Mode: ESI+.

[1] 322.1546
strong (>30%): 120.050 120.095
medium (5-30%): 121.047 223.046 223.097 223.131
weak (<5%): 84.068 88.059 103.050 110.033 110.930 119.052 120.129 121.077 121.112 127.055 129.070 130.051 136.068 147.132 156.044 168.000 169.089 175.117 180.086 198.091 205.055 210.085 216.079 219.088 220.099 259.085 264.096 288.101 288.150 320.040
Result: Tentative composition C19H20N3O2+. Much of the strong signal is not assigned to this ion. RT 1.4 min.

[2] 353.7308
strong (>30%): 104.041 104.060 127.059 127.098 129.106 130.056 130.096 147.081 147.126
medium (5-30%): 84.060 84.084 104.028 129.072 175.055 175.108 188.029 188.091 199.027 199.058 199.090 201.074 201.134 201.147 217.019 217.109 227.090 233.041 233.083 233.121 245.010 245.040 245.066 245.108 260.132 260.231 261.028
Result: Fragments with one fitting formula: 130.096 C5H12N3O+. Formula: undetermined. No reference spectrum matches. RT 1.4 min.

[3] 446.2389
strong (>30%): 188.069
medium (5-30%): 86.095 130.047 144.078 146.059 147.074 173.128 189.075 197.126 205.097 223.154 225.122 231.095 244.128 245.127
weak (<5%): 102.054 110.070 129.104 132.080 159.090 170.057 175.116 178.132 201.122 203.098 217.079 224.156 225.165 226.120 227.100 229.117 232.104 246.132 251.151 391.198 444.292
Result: Ion C22H32N5O5+, likely [M+H]+ of C22H31N5O5; structure open. A better scan would help confirm this. RT 1.3 min.
Assigned peaks: m/z 102.054 C4H8NO2+; m/z 110.070 C5H8N3+; m/z 146.059 C9H8NO+; m/z 159.090 C10H11N2+; m/z 173.128 C8H17N2O2+; m/z 188.069 C11H10NO2+; m/z 205.097 C11H13N2O2+; m/z 225.122 C11H17N2O3+; m/z 244.128 C10H18N3O4+; m/z 245.127 C14H17N2O2+
Ranked candidates for C22H31N5O5 [M+H]+: CC(C)CC(NC(=O)C(N)CCC(N)=O)C(=O)NC(Cc1c[nH]c2ccccc12)C(=O)O: 0.23; CCC(C)C(NC(=O)C(N)CCC(N)=O)C(=O)NC(Cc1c[nH]c2ccccc12)C(=O)O: 0.05; CC(C)CC(N)C(=O)NC(CCC(N)=O)C(=O)NC(Cc1c[nH]c2ccccc12)C(=O)O: 0.05; something else: 0.67

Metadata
Organism or sample type: Staphylococcus aureus
Instrument: impact
Sample metadata: medium: CA-MHB; method: positive polarity, MS2; time: 1.0 h; strain: LAC
Title: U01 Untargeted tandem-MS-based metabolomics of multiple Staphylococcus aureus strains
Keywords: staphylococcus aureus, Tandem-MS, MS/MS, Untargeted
